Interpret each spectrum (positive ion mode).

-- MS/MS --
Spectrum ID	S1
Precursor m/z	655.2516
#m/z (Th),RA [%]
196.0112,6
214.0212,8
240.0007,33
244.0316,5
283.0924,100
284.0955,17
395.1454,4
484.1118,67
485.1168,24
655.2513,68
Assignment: Ion C36H40NaO10+, likely [M+Na]+ of C36H40O10; structure open. (p = 0.80). RT 7.0 min.
Ranked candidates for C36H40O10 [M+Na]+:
0.15 COc1ccc2ccc(=O)oc2c1CC1OC2(C=Cc3c(cc4occc4c3OCC=C(C)CCC(O)C(C)(C)O)O2)OC1(C)C (in silico)
0.85 other

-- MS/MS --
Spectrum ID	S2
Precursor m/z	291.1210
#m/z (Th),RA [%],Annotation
133.0627,13,C9H9O+
161.0574,61,C10H9O2+
162.0615,7,
189.0528,10,C11H9O3+
191.0687,4,C11H11O3+
205.0468,5,C11H9O4+
207.0633,4,C11H11O4+
219.0627,100,C12H11O4+
220.0648,8,
243.0626,5,C14H11O4+
Assignment: Ion C16H19O5+, likely [M+H]+ of C16H18O5; structure open. (p = 0.84). RT 5.3 min.
Ranked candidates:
0.12 Isosibiricin, COc1cc(OC)c2ccc(=O)oc2c1CC(=O)C(C)C as [M+H]+
0.04 Sibiricin, COc1cc(OC)c2ccc(=O)oc2c1CC1OC1(C)C as [M+H]+
0.03 Isomexoticin, COc1cc(OC)c2ccc(=O)oc2c1CC(O)C(C)(C)O as [M+H-H2O]+
0.81 other

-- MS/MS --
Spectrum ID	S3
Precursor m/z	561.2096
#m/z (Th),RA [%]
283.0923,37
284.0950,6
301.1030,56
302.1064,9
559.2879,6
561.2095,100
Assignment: Ion C30H34NaO9+, likely [M+Na]+ of C30H34O9; structure open. (p = 0.83). RT 6.2 min.
Ranked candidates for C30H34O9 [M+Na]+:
0.22 COc1ccc2c(c1CC(O)C(C)(C)O)OC1(C=C2)OC(Cc2c(OC)ccc3ccc(=O)oc23)C(C)(C)O1
0.07 COc1ccc2ccc(=O)oc2c1CC(OC(Cc1c(OC)ccc2ccc(=O)oc12)C(C)(C)O)C(C)(C)O (in silico)
0.06 C=C(C(=O)OC1CC(=O)C(C2OC(=O)C(=C)C2CCC(C)=O)=C1C)C(C=C1C(=O)C=CC1(C)O)CCC(C)=O
0.65 other

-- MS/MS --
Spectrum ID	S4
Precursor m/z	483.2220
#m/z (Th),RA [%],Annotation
109.0251,5,
123.1160,8,C9H15+
127.0375,14,C6H7O3+
149.0933,6,C10H13O+
167.1019,8,
201.1614,5,C15H21+
217.1606,8,
219.1686,9,
237.1825,100,C15H25O2+
238.1900,14,
Assignment: Ion formula probably C24H35O10+. (p = 0.53). RT 4.5 min.

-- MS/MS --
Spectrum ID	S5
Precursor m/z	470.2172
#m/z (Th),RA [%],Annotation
70.0647,10,C4H8N+
107.0848,4,C8H11+
116.0691,100,C5H10NO2+
135.1149,7,C10H15+
153.1266,5,C10H17O+
203.0317,41,C11H7O4+
204.0339,8,
215.0305,10,C12H7O4+
268.1884,5,C15H26NO3+
470.2165,10,precursor
Assignment: Ion C26H32NO7+, likely [M+H]+ of C26H31NO7; structure open. (p = 0.74). RT 5.0 min.

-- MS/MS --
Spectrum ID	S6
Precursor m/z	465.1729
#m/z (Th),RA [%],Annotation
93.0688,4,C7H9+
159.1153,5,C12H15+
302.1031,10,
303.1187,100,
304.1226,26,
463.1570,18,
465.1744,35,
Assignment: Ion C21H30NaO10+, likely [M+Na]+ of C21H30O10; structure open. (p = 0.89). RT 4.3 min.

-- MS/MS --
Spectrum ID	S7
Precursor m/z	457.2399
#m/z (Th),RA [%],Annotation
201.0381,7,C8H9O6+
203.0533,12,C8H11O6+
277.1735,16,C15H26NaO3+
279.0287,7,
279.1919,22,
280.1955,6,
303.0294,9,
321.0419,11,
455.2254,7,
457.2399,100,precursor
Assignment: Ion C21H38NaO9+, likely [M+Na]+ of C21H38O9; structure open. This scan alone may not settle the call. (p = 0.85). RT 3.6 min.

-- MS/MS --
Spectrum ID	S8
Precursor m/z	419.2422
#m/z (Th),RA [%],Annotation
121.0995,23,C9H13+
147.1146,17,C11H15+
161.1304,13,C12H17+
173.1306,15,C13H17+
281.2242,27,C21H29+
309.2196,29,C22H29O+
327.2303,100,C22H31O2+
328.2340,23,
355.2250,60,C23H31O3+
373.2359,21,C23H33O4+
Assignment: [M+H]+ of C24H34O6; best candidate, uncertain: CC(C)C1=CC23CCC4C(C)(C(=O)O)CCCC4(C)C2CC1C(C(=O)O)C3C(=O)O. (p = 0.56). RT 6.1 min.
Ranked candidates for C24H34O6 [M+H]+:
0.56 CC(C)C1=CC23CCC4C(C)(C(=O)O)CCCC4(C)C2CC1C(C(=O)O)C3C(=O)O
0.07 CC(C)C12C=C3C(CC4C(C)(C(=O)O)CCCC4(C)C3CC1)C(C(=O)O)C2C(=O)O
0.05 CC(C)C1=CC23CCC4C(C)(C(=O)O)CCCC4(C)C2CC1C(OC=O)C3OC=O
0.05 CC(C)C1=CC23CCC4C(C)(C(=O)O)CCCC4(C)C2CC1C(OC=O)C3C(=O)O
0.27 other

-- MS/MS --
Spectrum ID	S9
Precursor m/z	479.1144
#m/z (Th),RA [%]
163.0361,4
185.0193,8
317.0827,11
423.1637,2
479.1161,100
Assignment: Tentatively apiosylskimmin, O=c1ccc2ccc(OC3OC(COC4OCC(O)(CO)C4O)C(O)C(O)C3O)cc2o1 or a related isomer (C20H24O12, [M+Na]+). (p = 0.54). RT 2.1 min.
Ranked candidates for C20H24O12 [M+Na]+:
0.30 O=c1ccc2ccc(OC3OC(CO)C(O)C(O)C3OC3OCC(O)(CO)C3O)cc2o1
0.19 O=c1ccc2ccc(OC3OC(COC4OCC(O)C(O)C4O)C(O)C(O)C3O)cc2o1
0.15 apiosylskimmin, O=c1ccc2ccc(OC3OC(COC4OCC(O)(CO)C4O)C(O)C(O)C3O)cc2o1
0.36 other

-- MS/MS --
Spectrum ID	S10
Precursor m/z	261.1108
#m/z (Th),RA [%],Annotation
103.0529,7,C8H7+
131.0471,100,C9H7O+
132.0510,8,
159.0421,11,C10H7O2+
161.0578,5,C10H9O2+
189.0523,95,C11H9O3+
190.0557,9,
Assignment: Tentatively Isomeranzin, COc1ccc2ccc(=O)oc2c1CC(=O)C(C)C or a related isomer (C15H16O4, [M+H]+). Class: Coumarins and derivatives. (p = 0.56). RT 4.9 min.
Ranked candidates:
0.13 Meranzin, COc1ccc2ccc(=O)oc2c1CC(O)C(C)(C)O as [M+H-H2O]+
0.09 Isomeranzin, COc1ccc2ccc(=O)oc2c1CC(=O)C(C)C as [M+H]+
0.08 Meranzin, COc1ccc2ccc(=O)oc2c1CC1OC1(C)C as [M+H]+
0.70 other

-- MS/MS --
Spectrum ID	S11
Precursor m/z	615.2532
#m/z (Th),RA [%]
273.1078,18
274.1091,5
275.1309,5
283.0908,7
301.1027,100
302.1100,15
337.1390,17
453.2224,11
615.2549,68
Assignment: Ion C34H40NaO9+, likely [M+Na]+ of C34H40O9; structure open. This scan alone may not settle the call. (p = 0.90). RT 7.1 min.

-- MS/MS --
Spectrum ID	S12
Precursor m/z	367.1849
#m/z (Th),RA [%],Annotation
160.0734,100,C10H10NO+
161.0766,12,
322.1258,19,C16H20NO6+
367.1841,8,precursor
Assignment: Tentatively CN(C)CCc1c[nH]c2ccc(OC3OC(CO)C(O)C(O)C3O)cc12 or a related isomer (C18H26N2O6, [M+H]+). (p = 0.54). RT 0.4 min.
Ranked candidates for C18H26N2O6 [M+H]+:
0.54 CN(C)CCc1c[nH]c2ccc(OC3OC(CO)C(O)C(O)C3O)cc12
0.18 CN(C)CCc1c[nH]c2cc(OC3OC(CO)C(O)C(O)C3O)ccc12
0.28 other

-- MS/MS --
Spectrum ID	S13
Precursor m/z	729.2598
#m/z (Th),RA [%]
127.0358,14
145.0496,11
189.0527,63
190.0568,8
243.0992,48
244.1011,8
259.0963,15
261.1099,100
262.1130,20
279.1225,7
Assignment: Ranked ion formulas (unconfirmed): C39H41N2O12+, score 0.26. RT 4.5 min.

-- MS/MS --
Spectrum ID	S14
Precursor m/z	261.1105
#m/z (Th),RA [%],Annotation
103.0528,10,C8H7+
131.0472,100,C9H7O+
132.0506,9,
159.0421,10,C10H7O2+
161.0575,5,C10H9O2+
189.0526,75,C11H9O3+
190.0561,7,
Assignment: Tentatively Isomeranzin, COc1ccc2ccc(=O)oc2c1CC(=O)C(C)C or a related isomer (C15H16O4, [M+H]+). Class: Coumarins and derivatives. (p = 0.56). RT 5.3 min.
Ranked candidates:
0.13 Meranzin, COc1ccc2ccc(=O)oc2c1CC(O)C(C)(C)O as [M+H-H2O]+
0.09 Isomeranzin, COc1ccc2ccc(=O)oc2c1CC(=O)C(C)C as [M+H]+
0.08 Meranzin, COc1ccc2ccc(=O)oc2c1CC1OC1(C)C as [M+H]+
0.70 other

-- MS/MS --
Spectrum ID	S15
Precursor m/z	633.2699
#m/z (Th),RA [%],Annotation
135.1143,10,C10H15+
153.1255,32,C10H17O+
189.0526,45,C11H9O3+
190.0563,5,
203.0321,100,C11H7O4+
204.0353,14,
215.0316,6,C12H7O4+
243.0992,20,C15H15O3+
261.1098,31,C15H17O4+
Assignment: Ion formula probably C36H41O10+. (p = 0.61). RT 7.0 min.
Ranked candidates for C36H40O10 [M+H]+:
0.13 COc1ccc2ccc(=O)oc2c1CC(O)C(C)(C)OC(CCC(C)=CCOc1c2ccoc2cc2oc(=O)ccc12)C(C)(C)O (in silico)
0.87 other

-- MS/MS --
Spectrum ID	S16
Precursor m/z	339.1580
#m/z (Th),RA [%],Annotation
147.0420,15,C9H7O2+
159.0420,6,C10H7O2+
203.0320,100,C11H7O4+ (*Oc1c2ccoc2cc2oc(=O)ccc12)
204.0350,11,
Assignment: Likely Bergamottin, CC(C)=CCCC(C)=CCOc1c2ccoc2cc2oc(=O)ccc12 (C21H22O4, [M+H]+). (p = 0.72). RT 8.0 min.
Ranked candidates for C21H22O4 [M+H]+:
0.72 Bergamottin, CC(C)=CCCC(C)=CCOc1c2ccoc2cc2oc(=O)ccc12
0.28 other

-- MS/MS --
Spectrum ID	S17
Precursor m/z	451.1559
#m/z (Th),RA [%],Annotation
85.0286,4,C4H5O2+
127.0360,13,
145.0495,5,C6H9O4+
288.0917,4,
289.1015,40,C14H18NaO5+
290.1053,5,
323.0764,4,
451.1567,100,precursor
Assignment: Ion C20H28NaO10+, likely [M+Na]+ of C20H28O10; structure open. (p = 0.84). RT 3.5 min.

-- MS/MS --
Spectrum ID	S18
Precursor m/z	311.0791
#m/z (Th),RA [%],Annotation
92.0474,13,C6H6N+ (*c1ccc(N)cc1)
108.0421,50,C6H6NO+
141.0512,9,
154.0584,8,C6H8N3O2+ (*Nc1cc(OC)nc(OC)n1)
156.0102,30,C6H6NO2S+ (*S(=O)(=O)c1ccc(N)cc1)
156.0742,100,C6H10N3O2+ (*Nc1cc(OC)nc(OC)n1)
157.0788,8,
218.0217,7,C6H8N3O4S+ (*S(=O)(=O)Nc1cc(OC)nc(OC)n1)
245.0992,10,C12H13N4O2+
311.0797,18,precursor
Assignment: Likely Sulfadimethoxine, COc1cc(NS(=O)(=O)c2ccc(N)cc2)nc(OC)n1 (C12H14N4O4S, [M+H]+). (p = 0.78). RT 4.4 min.
Ranked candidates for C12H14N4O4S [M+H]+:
0.78 Sulfadimethoxine, COc1cc(NS(=O)(=O)c2ccc(N)cc2)nc(OC)n1
0.09 sulphamoprine, COc1cc(OC)nc(NS(=O)(=O)c2ccc(N)cc2)n1
0.05 Sulfadoxine, COc1ncnc(NS(=O)(=O)c2ccc(N)cc2)c1OC
0.08 other

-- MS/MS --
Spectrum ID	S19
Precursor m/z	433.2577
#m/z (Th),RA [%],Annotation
147.1155,17,C11H15+
219.1378,15,C14H19O2+
281.2256,28,C21H29+
309.2174,43,
327.2300,100,C22H31O2+
328.2345,28,
337.2120,15,
355.2245,58,C23H31O3+
356.2278,15,
373.2370,38,C23H33O4+
Assignment: Ion formula probably C23H38NaO6+. This scan alone may not settle the call. (p = 0.64). RT 6.6 min.

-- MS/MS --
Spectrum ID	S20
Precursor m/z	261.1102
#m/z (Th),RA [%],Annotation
103.0527,10,C8H7+
131.0472,100,C9H7O+
132.0505,9,
159.0420,10,C10H7O2+
161.0575,5,C10H9O2+
189.0525,82,C11H9O3+
190.0563,8,
Assignment: Tentatively Isomeranzin, COc1ccc2ccc(=O)oc2c1CC(=O)C(C)C or a related isomer (C15H16O4, [M+H]+). Class: Coumarins and derivatives. (p = 0.56). RT 4.3 min.
Ranked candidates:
0.13 Meranzin, COc1ccc2ccc(=O)oc2c1CC(O)C(C)(C)O as [M+H-H2O]+
0.09 Isomeranzin, COc1ccc2ccc(=O)oc2c1CC(=O)C(C)C as [M+H]+
0.08 Meranzin, COc1ccc2ccc(=O)oc2c1CC1OC1(C)C as [M+H]+
0.70 other

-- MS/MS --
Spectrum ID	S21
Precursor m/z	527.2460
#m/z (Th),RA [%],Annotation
203.1028,13,
245.0631,11,
263.1270,13,C15H19O4+
287.0378,31,C11H11O9+
289.0508,100,
290.0540,18,
481.2346,17,C23H38NaO9+
507.2185,22,
525.2311,55,
527.2432,36,precursor
Assignment: Ion C24H40NaO11+, likely [M+Na]+ of C24H40O11; structure open. (p = 0.90). RT 4.4 min.

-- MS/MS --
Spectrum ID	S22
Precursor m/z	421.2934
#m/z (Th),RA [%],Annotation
97.1005,12,C7H13+
123.1122,9,
133.1016,16,
161.1303,25,C12H17+
163.1430,8,
175.1461,33,C13H19+
187.1441,23,C14H19+
201.1604,9,C15H21+
257.2248,100,C19H29+
258.2291,24,
Assignment: Ion C25H41O5+, likely [M+H]+ of C25H40O5; structure open. Class: Prenol lipids. (p = 0.86). RT 7.3 min.
Ranked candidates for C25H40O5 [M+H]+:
0.35 CC(C)C1=CC2=CCC3C(C)(C(=O)OCC(CO)(CO)CO)CCCC3(C)C2CC1
0.19 C=CC1(C)CCC2C(=CCC3C(C)(C(=O)OCC(CO)(CO)CO)CCCC23C)C1
0.46 other

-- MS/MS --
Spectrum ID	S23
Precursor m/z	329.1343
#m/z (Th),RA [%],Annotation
163.0389,2,C9H7O3+
189.0512,1,
280.0870,3,
283.0920,15,C15H16NaO4+
284.0931,3,
329.1338,100,precursor
Assignment: Ion formula probably C17H22NaO5+. (p = 0.84). RT 5.4 min.
Ranked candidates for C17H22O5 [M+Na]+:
0.22 CCOC(C)(C)C(O)Cc1c(OC)ccc2ccc(=O)oc12
0.03 CCOC1OC(C(=O)O)=CC(c2ccccc2)C1CCCO
0.75 other

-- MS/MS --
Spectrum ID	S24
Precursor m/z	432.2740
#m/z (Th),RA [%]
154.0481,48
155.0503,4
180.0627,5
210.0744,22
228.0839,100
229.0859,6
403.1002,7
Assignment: Ranked ion formulas (unconfirmed): C25H38NO5+, score 0.50; C22H42NO5S+, score 0.35. RT 5.8 min.

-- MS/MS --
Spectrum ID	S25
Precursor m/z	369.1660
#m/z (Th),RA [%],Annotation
177.1179,2,
185.0186,23,C9H6NaO3+
186.0174,2,
203.0304,2,
207.1322,11,C11H20NaO2+
208.1406,6,
369.1656,100,precursor
Assignment: [M+Na]+ of C20H26O5; best candidate, uncertain: COC(C)(C)C(O)CCC(C)=CCOc1ccc2ccc(=O)oc2c1. (p = 0.55). RT 5.9 min.
Ranked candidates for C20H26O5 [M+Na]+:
0.55 COC(C)(C)C(O)CCC(C)=CCOc1ccc2ccc(=O)oc2c1
0.45 other

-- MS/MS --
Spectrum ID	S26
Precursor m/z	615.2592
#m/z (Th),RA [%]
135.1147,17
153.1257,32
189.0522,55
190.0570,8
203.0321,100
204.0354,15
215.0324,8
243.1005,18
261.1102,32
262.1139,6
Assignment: Ranked ion formulas (unconfirmed): C27H44NaO14+, score 0.18. RT 8.2 min.

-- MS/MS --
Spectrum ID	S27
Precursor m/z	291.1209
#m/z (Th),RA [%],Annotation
133.0638,8,C9H9O+
161.0574,68,C10H9O2+
162.0613,6,
189.0531,8,C11H9O3+
219.0630,100,C12H11O4+
220.0665,13,
Assignment: Ion C16H19O5+, likely [M+H]+ of C16H18O5; structure open. (p = 0.84). RT 5.6 min.
Ranked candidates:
0.12 Isosibiricin, COc1cc(OC)c2ccc(=O)oc2c1CC(=O)C(C)C as [M+H]+
0.04 Sibiricin, COc1cc(OC)c2ccc(=O)oc2c1CC1OC1(C)C as [M+H]+
0.03 Isomexoticin, COc1cc(OC)c2ccc(=O)oc2c1CC(O)C(C)(C)O as [M+H-H2O]+
0.81 other

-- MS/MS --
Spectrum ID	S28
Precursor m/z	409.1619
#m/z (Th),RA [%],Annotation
135.0777,9,
177.1221,26,C10H18NaO+
207.1351,16,
208.1405,33,
209.1448,5,
224.0052,13,
225.0138,40,
240.1318,9,
242.0165,5,
409.1615,100,precursor
Assignment: Tentatively COC(CCC(C)=CCOc1c2ccoc2cc2oc(=O)ccc12)C(C)(C)O or a related isomer (C22H26O6, [M+Na]+). (p = 0.51). RT 6.3 min.
Ranked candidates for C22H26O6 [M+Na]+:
0.17 COC(C)(C)C(O)CCC(C)=CCOc1c2ccoc2cc2oc(=O)ccc12
0.10 COC(CCC(C)=CCOc1c2ccoc2cc2oc(=O)ccc12)C(C)(C)O
0.73 other

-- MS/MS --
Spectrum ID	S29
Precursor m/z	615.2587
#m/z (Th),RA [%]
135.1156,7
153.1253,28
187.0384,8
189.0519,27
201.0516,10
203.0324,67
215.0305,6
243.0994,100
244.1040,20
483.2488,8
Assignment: Ranked ion formulas (unconfirmed): C27H44NaO14+, score 0.36; C29H43O14+, score 0.16; C36H39O9+, score 0.16. RT 7.8 min.

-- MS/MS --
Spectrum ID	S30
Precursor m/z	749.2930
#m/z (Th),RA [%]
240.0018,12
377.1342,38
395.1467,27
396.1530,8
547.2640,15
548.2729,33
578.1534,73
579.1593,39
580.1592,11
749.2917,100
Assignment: Tentatively CC(=CCOc1c2c(cc3occc13)OC1(C=C2)OC(CCC(C)=CCOc2c3ccoc3cc3oc(=O)ccc23)C(C)(C)O1)CCC(O)C(C)(C)O or a related isomer (C42H46O11, [M+Na]+). (p = 0.51). RT 7.9 min.
Ranked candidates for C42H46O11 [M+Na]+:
0.37 CC(=CCOc1c2c(cc3occc13)OC1(C=C2)OC(CCC(C)=CCOc2c3ccoc3cc3oc(=O)ccc23)C(C)(C)O1)CCC(O)C(C)(C)O
0.19 Paradisin A, CC(=CCOc1c2ccoc2cc2oc(=O)ccc12)CCC(OC(C)(C)C(O)CCC(C)=CCOc1c2ccoc2cc2oc(=O)ccc12)C(C)(C)O
0.04 CC(=CCOc1c2c(cc3ccoc13)OC1(C=C2)OC(CCC(C)=CCOc2c3ccoc3cc3oc(=O)ccc23)C(C)(C)O1)CCC(O)C(C)(C)O
0.40 other

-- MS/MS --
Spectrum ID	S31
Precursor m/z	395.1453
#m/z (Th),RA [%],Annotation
126.0637,11,
158.0525,7,
193.1169,9,C10H18NaO2+
194.1250,44,
215.0641,6,C11H12NaO3+
224.0050,20,
225.0137,42,
226.1148,10,
242.0170,6,
395.1449,100,precursor
Assignment: Ion formula C21H24NaO6+; adduct and structure open. (p = 1.00). RT 5.5 min.

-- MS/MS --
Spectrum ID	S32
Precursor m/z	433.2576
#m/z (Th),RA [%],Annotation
147.1148,19,C11H15+
173.1301,22,C13H17+
281.2252,32,C21H29+
309.2209,43,
327.2307,100,C22H31O2+
328.2333,23,
337.2147,22,C23H29O2+
341.2459,45,C23H33O2+
355.2261,40,C23H31O3+
387.2503,31,C24H35O4+
Assignment: Ion C25H37O6+, likely [M+H]+ of C25H36O6; structure open. (p = 0.77). RT 6.8 min.

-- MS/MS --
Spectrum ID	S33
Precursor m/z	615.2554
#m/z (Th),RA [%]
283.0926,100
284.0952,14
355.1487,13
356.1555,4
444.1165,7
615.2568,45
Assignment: Ion C34H40NaO9+, likely [M+Na]+ of C34H40O9; structure open. This scan alone may not settle the call. (p = 0.72). RT 6.8 min.

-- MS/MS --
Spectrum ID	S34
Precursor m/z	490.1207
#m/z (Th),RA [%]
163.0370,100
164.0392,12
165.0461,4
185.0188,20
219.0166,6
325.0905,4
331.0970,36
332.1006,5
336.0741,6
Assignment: Ranked ion formulas (unconfirmed): C18H25N3O11P+, score 0.21. RT 2.4 min.

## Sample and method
Source given for the study: food metagenome
MS platform: maXis
Study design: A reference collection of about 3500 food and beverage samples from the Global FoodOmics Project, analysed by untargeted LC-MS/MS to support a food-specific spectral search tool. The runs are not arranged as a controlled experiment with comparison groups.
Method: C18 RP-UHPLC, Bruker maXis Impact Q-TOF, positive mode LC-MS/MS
Material: food and beverage
Extract: ethanol
Project: Global Foodomics dataset 3500
Keywords: food
